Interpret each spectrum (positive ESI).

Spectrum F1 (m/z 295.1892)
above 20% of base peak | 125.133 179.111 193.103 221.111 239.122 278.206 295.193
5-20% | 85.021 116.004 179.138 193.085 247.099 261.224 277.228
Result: Ion formula probably C17H27O4+. This scan alone may not settle the call. Some main peaks are unassigned, so the spectrum may be mixed. Retention 5.1 min.

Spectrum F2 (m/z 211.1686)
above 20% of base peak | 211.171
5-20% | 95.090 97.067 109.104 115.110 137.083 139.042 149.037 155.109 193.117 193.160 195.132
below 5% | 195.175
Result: Ion formula probably C13H23O2+. The call may need more than this one scan. Retention 5.3 min.

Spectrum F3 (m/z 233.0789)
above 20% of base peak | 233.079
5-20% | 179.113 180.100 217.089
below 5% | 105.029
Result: Ion formula probably C11H14NaO4+. Another ion of the same compound would help confirm this. Retention 5.2 min.

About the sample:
Instrument: maXis
Run type: blank
Method: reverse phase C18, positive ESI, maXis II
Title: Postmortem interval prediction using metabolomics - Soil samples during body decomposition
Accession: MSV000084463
